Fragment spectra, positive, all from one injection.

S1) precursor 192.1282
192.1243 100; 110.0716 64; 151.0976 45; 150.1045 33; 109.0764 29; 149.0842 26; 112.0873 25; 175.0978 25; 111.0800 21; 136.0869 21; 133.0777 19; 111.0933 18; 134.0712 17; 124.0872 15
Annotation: No annotation. Retention 7.1 min.

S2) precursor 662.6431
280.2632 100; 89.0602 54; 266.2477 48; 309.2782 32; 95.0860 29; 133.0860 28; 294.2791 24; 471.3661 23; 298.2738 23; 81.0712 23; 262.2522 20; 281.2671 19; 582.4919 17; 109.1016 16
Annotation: Ion formula probably C43H84NO3+. Retention 6.3 min.
Peak formulas, by exact mass: 95.0860 C7H11+; 109.1016 C8H13+; 262.2522 C18H32N+; 266.2477 C17H32NO+; 280.2632 C18H34NO+; 294.2791 C19H36NO+; 298.2738 C18H36NO2+; 309.2782 C20H37O2+

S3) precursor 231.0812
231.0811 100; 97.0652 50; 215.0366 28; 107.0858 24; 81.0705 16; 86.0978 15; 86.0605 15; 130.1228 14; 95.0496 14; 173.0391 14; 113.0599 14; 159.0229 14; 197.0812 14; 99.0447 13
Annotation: Low-mass fragments fit 113.0599 C6H9O2+, 107.0858 C8H11+, 99.0447 C5H7O2+, 97.0652 C6H9O+, 95.0496 C6H7O+, 86.0605 C4H8NO+, 81.0705 C6H9+. Retention 1.0 min.

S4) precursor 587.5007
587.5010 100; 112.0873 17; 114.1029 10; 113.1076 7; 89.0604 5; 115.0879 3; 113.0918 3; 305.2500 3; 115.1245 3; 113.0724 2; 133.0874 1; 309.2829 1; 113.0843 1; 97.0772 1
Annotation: Ion formula C36H68NaO4+; adduct and structure open. Another ion of the same compound would help confirm this. Retention 6.5 min.

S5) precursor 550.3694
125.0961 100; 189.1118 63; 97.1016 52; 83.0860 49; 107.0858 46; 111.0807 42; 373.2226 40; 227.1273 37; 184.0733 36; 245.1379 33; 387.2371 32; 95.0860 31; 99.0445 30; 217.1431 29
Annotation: Low-mass fragments fit 111.0807 C7H11O+, 107.0858 C8H11+, 99.0445 C5H7O2+, 97.1016 C7H13+, 95.0860 C7H11+, 83.0860 C6H11+. Tentative formulas, best first: C29H53NNaO7+ 0.09. Retention 4.6 min.

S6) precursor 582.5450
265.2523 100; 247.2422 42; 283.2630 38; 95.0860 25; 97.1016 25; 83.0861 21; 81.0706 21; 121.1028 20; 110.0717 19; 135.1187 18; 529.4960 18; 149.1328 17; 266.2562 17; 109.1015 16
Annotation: Tentatively 7-[(Z)-icos-11-enoyl]oxyhexadecanoic acid, CCCCCCCCC=CCCCCCCCCCC(=O)OC(CCCCCCCCC)CCCCCC(=O)O or a related isomer (C36H68O4, [M+NH4]+). Likely class: Fatty Acyls. Retention 6.6 min.
Peak formulas, by exact mass: 81.0706 C6H9+; 83.0861 C6H11+; 95.0860 C7H11+; 97.1016 C7H13+; 109.1015 C8H13+; 149.1328 C11H17+; 247.2422 C18H31+; 265.2523 C18H33O+; 283.2630 C18H35O2+; 529.4960 C36H65O2+

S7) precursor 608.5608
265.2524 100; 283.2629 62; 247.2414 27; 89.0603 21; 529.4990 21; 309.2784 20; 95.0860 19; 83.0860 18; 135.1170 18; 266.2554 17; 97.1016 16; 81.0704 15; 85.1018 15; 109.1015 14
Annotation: Ion formula probably C38H74NO4+. Retention 6.4 min.
Possible structures for C38H70O4 [M+NH4]+ (probability): Polyoxyethylene dioleate, CCCCCCCCC=CCCCCCCCC(=O)OCCOC(=O)CCCCCCCC=CCCCCCCCC 25%; something else 75%
Peak formulas, by exact mass: 81.0704 C6H9+; 83.0860 C6H11+; 85.1018 C6H13+; 95.0860 C7H11+; 97.1016 C7H13+; 109.1015 C8H13+; 135.1170 C10H15+; 247.2414 C18H31+; 265.2524 C18H33O+; 283.2629 C18H35O2+; 309.2784 C20H37O2+; 529.4990 C36H65O2+

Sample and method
Listed for the study as a whole: Homo sapiens, environmental samples
MS platform: Orbitrap (Q-Exactive)
Study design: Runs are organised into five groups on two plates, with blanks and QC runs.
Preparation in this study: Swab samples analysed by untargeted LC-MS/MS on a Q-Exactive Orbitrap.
Material: swab
Accession: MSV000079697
